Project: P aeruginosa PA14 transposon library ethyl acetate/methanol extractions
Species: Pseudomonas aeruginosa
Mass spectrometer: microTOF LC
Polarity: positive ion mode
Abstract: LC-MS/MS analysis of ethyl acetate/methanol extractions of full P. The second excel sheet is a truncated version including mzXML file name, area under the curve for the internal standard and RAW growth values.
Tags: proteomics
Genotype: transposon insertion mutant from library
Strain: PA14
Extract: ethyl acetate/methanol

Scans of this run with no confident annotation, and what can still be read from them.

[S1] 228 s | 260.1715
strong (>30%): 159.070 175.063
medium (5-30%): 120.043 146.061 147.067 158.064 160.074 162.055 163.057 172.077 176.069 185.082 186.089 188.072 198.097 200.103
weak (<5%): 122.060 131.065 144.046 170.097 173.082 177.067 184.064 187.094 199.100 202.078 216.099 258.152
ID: Likely calcium adduct ion: CaC15H26N+. A better scan would help confirm this. Confidence 0.60.

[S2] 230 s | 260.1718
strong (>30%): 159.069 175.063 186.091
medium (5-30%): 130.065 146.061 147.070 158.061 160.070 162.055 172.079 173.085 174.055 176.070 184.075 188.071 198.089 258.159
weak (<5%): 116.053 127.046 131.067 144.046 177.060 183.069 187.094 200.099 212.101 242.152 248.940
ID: Likely calcium adduct ion: CaC15H26N+. Confidence 0.82.

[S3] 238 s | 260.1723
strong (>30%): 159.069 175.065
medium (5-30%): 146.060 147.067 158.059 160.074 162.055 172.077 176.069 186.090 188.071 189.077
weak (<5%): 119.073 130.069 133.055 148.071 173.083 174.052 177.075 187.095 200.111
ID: Likely calcium adduct ion: CaC15H26N+. Confidence 0.82.

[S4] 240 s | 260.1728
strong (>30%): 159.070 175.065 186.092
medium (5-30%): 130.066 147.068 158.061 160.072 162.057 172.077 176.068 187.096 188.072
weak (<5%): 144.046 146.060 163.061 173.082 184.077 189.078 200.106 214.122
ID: Likely calcium adduct ion: CaC15H26N+. Confidence 0.70.

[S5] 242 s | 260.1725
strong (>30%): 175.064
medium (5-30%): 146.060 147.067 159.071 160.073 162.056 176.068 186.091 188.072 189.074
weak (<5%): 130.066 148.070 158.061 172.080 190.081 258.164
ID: Likely calcium adduct ion: CaC15H26N+. A better scan would help confirm this. Confidence 0.67.

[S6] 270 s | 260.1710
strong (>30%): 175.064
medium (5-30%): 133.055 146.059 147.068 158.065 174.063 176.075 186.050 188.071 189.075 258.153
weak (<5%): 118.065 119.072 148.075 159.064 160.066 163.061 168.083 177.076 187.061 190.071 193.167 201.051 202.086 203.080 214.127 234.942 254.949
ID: Likely calcium adduct ion: CaC15H26N+. A better scan would help confirm this. Confidence 0.62.

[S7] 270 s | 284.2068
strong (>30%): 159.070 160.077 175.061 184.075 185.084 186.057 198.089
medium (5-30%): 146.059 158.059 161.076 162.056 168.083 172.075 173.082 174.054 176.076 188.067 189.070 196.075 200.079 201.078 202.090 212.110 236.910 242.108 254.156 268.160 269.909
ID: Likely calcium adduct ion: CaC15H32O2+. A better scan would help confirm this. Confidence 0.72.

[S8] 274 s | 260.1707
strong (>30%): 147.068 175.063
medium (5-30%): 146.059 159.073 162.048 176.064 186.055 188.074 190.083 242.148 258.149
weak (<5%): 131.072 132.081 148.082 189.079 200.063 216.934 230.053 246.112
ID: Likely calcium adduct ion: CaC15H26N+. A better scan would help confirm this. Confidence 0.68.
